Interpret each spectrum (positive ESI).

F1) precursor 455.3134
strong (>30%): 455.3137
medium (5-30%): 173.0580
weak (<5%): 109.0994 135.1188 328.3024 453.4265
Best ion formula, uncertain: C27H44NaO4+. Estimated probability 0.64. Retention time: 10.6 min.
Peaks: 173.0580 C9H10NaO2+ | 455.3137 precursor

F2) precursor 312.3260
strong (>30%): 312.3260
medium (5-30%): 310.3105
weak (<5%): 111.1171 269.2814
Ion formula C20H42NO+; adduct and structure open. Retention time: 10.7 min.

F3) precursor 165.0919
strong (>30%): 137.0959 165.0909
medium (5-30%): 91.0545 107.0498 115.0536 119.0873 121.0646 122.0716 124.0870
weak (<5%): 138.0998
C10H13O2+; most likely C10H12O2 as [M+H]+. No structure assigned. Estimated probability 0.90. Retention time: 10.7 min.
Peaks: 91.0545 C7H7+ loss of C3H6O2 | 107.0498 C7H7O+ loss of C3H6O | 115.0536 C9H7+ loss of CH6O2 | 121.0646 C8H9O+ loss of C2H4O | 122.0716 C8H10O+• | 137.0959 C9H13O+ loss of CO | 165.0909 precursor

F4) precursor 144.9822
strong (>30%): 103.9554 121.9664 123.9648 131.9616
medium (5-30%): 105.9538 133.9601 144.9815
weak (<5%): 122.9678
Likely inorganic or metal-containing ion. Estimated probability 0.80. Retention time: 10.7 min.

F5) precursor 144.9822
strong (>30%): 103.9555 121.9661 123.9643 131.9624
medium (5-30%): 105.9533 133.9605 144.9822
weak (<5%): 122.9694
Likely inorganic or metal-containing ion. Estimated probability 0.80. Retention time: 10.7 min.

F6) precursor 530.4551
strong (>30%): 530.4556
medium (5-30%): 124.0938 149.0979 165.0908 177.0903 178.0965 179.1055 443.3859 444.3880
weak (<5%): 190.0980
Candidate ion formulas, none certain: C34H60NO3+ 0.28. Retention time: 10.8 min.

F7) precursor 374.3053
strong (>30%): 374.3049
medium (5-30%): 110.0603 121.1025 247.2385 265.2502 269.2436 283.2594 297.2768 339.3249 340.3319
Best ion formula, uncertain: C24H40NO2+. Retention time: 10.8 min.

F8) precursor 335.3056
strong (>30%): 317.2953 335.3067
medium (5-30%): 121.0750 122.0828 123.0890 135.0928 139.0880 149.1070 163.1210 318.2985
C21H39N2O+; most likely C21H38N2O as [M+H]+. No structure assigned. Estimated probability 0.89. Retention time: 10.8 min.
Peaks: 121.0750 C7H9N2+ | 122.0828 C7H10N2+• | 149.1070 C9H13N2+ loss of C12H26O | 317.2953 C21H37N2+ loss of H2O | 335.3067 precursor

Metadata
Organism: Homo sapiens
Acquired on: maXis
Study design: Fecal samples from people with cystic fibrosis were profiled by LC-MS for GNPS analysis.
Material: feces
Clinical group: cystic fibrosis
Data set: CF Fecal study
Keywords: cystic fibrosis, fecal
Accession: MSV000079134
